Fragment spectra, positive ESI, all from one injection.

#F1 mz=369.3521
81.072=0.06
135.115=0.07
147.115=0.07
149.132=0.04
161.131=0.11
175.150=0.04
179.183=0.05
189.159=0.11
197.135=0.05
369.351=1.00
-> Best ion formula, uncertain: C27H45+. Retention time: 5.9 min.

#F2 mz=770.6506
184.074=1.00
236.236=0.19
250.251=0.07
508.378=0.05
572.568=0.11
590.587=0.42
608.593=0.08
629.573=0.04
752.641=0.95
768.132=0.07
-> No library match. No formula scored well. Mass differences fit H2O to 752.641, C6H12O6 to 590.587. Retention time: 7.7 min.

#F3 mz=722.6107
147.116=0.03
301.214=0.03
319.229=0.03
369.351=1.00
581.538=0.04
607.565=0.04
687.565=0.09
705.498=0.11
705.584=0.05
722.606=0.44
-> Likely the lipid CE 20:4;O2 (C47H76O4, [M+NH4]+). Retention time: 8.7 min.
Peaks:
- m/z 722.606 C47H80NO4+ (precursor)
- m/z 705.584 C47H77O4+ (NH3 lost)
- m/z 369.351 C27H45+

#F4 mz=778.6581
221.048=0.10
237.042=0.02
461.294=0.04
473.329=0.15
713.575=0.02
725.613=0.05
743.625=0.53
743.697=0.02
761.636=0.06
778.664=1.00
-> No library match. No formula scored well. Mass differences fit NH3 to 761.636, H2O + NH3 to 743.625. Retention time: 9.0 min.

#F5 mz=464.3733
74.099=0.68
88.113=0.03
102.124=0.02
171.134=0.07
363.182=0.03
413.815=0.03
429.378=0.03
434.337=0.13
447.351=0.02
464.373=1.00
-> Best ion formula, uncertain: C28H50NO4+. A better scan would help confirm this. Retention time: 9.0 min.

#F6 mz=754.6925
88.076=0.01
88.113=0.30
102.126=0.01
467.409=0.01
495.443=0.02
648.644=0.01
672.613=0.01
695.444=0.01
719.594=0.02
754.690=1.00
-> Ion formula C46H92NO6+; adduct and structure open. A better scan would help confirm this. Retention time: 9.1 min.

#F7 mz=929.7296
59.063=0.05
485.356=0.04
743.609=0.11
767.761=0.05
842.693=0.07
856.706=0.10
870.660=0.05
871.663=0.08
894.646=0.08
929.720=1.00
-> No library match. No formula scored well. Mass differences fit C3H9N to 870.660. Retention time: 9.5 min.

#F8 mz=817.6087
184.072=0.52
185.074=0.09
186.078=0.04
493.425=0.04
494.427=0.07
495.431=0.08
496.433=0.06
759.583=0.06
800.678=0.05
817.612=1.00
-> A weak lead: PC 36:3;O, C44H82NO9P, [M+NH4]+. Retention time: 9.5 min.
Peaks:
- m/z 817.612 C44H86N2O9P+ (precursor)
- m/z 493.425 C31H57O4+
- m/z 184.072 C9H12O4+•

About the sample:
Sample origin: Homo sapiens
Clinical group: Sudden Infant Death Syndrome
Material: postmortem serum
Method: positive mode
Title: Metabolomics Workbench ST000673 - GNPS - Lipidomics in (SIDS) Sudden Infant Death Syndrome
